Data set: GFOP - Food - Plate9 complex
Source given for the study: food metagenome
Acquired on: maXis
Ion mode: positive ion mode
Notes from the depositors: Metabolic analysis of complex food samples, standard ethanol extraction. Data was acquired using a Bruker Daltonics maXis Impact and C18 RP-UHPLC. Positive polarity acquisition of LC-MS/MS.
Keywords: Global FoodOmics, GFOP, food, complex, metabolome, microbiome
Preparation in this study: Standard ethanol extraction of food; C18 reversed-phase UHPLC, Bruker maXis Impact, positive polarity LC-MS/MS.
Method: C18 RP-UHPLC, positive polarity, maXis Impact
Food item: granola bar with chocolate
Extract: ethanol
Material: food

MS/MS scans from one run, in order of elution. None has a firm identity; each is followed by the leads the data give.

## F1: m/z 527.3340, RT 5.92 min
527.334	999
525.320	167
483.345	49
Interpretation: Composition C30H48NaO6+; not identified further. Another ion of the same compound would help confirm this.

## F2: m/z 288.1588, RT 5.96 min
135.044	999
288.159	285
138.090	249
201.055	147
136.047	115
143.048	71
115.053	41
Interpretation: Likely Piperanine, O=C(C=CCCc1ccc2c(c1)OCO2)N1CCCCC1 (C17H21NO3, [M+H]+).
Fragment ions: m/z 135.044 C8H7O2+ methylenedioxybenzyl or methoxybenzoyl; m/z 138.090 C8H12NO+; m/z 143.048 C10H7O+; m/z 288.159 precursor
Structure candidates for C17H21NO3 [M+H]+, most likely first: Piperanine, O=C(C=CCCc1ccc2c(c1)OCO2)N1CCCCC1 (0.82); not listed (0.18)

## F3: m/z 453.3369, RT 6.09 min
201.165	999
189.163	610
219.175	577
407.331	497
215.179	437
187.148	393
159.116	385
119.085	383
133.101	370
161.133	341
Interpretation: Composition C30H45O3+; not identified further.
Fragment ions: m/z 119.085 C9H11+; m/z 133.101 C10H13+; m/z 159.116 C12H15+; m/z 161.133 C12H17+; m/z 187.148 C14H19+; m/z 189.163 C14H21+; m/z 215.179 C16H23+; m/z 219.175 C15H23O+; m/z 407.331 C29H43O+

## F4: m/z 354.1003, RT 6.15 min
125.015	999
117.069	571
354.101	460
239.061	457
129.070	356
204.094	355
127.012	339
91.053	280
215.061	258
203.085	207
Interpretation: Tentatively O=C1OC(c2ccc(Cl)cc2)CC1(Cn1cncn1)c1ccccc1 (C19H16ClN3O2, [M+H]+).
Fragment ions: m/z 91.053 C7H7+; m/z 117.069 C9H9+; m/z 125.015 C7H6Cl+; m/z 129.070 C10H9+; m/z 203.085 C16H11+; m/z 204.094 C16H12+•; m/z 354.101 precursor
Structure candidates for C19H16ClN3O2 [M+H]+, most likely first: O=C1OC(c2ccc(Cl)cc2)CC1(Cn1cncn1)c1ccccc1 (0.51); not listed (0.49)

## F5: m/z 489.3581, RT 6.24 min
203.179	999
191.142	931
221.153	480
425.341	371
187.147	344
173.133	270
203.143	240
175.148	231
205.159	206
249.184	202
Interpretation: [M+H]+ of C30H48O5; a weak lead is bayogenin, CC1(C)CCC2(C(=O)O)CCC3(C)C(=CCC4C5(C)CC(O)C(O)C(C)(CO)C5CCC43C)C2C1 or something close to it.
Fragment ions: m/z 173.133 C13H17+; m/z 175.148 C13H19+; m/z 187.147 C14H19+; m/z 191.142 C13H19O+; m/z 203.143 C14H19O+; m/z 203.179 C15H23+; m/z 205.159 C14H21O+; m/z 221.153 C14H21O2+; m/z 249.184 C16H25O2+; m/z 425.341 C29H45O2+
Structure candidates for C30H48O5 [M+H]+, most likely first: bayogenin, CC1(C)CCC2(C(=O)O)CCC3(C)C(=CCC4C5(C)CC(O)C(O)C(C)(CO)C5CCC43C)C2C1 (0.34); Asiatic Acid, CC1CCC2(C(=O)O)CCC3(C)C(=CCC4C5(C)CC(O)C(O)C(C)(CO)C5CCC43C)C2C1C (0.21); CC1CCC2(C(=O)O)CCC3(C)C(=CCC4C5(CO)CC(O)C(O)C(C)(C)C5CCC43C)C2C1C (0.03); not listed (0.42)

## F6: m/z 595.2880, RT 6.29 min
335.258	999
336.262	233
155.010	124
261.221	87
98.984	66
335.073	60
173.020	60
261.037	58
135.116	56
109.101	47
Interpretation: Likely the lipid LPI 18:3 (C27H47O12P, [M+H]+).
Fragment ions: m/z 98.984 H4O4P+; m/z 109.101 C8H13+; m/z 135.116 C10H15+; m/z 155.010 C3H8O5P+; m/z 173.020 C3H10O6P+; m/z 261.037 C6H14O9P+; m/z 261.221 C18H29O+; m/z 335.073 C9H20O11P+; m/z 335.258 C21H35O3+

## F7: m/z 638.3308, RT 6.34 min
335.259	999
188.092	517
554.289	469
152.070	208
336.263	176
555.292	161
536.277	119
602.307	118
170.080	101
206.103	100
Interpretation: [M+H]+ of C29H52NO12P; a weak lead is Hexosyl LPE 18:3, CCC=CCC=CCC=CCCCCCCCC(=O)OC(CO)COP(=O)(O)OCCNC1OC(CO)C(O)C(O)C1O or something close to it.
Fragment ions: m/z 152.070 C8H10NO2+; m/z 170.080 C8H12NO3+; m/z 206.103 C8H16NO5+; m/z 335.259 C21H35O3+; m/z 536.277 C28H43NO7P+; m/z 554.289 C28H45NO8P+; m/z 602.307 C29H49NO10P+
Structure candidates for C29H52NO12P [M+H]+, most likely first: Hexosyl LPE 18:3, CCC=CCC=CCC=CCCCCCCCC(=O)OC(CO)COP(=O)(O)OCCNC1OC(CO)C(O)C(O)C1O (0.19); CCC=CCC=CCC=CCCCCCCCC(=O)OCC(O)COP(=O)(O)OCCNCC1(O)OCC(O)C(O)C1O (in silico) (0.07); CCC=CCC=CCC=CCCCCCCCC(=O)OC(CO)COP(=O)(O)OCCNCC1(O)OCC(O)C(O)C1O (in silico) (0.04); not listed (0.70)

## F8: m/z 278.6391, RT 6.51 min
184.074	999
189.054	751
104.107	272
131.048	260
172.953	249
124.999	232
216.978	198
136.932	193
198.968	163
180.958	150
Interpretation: Unassigned.
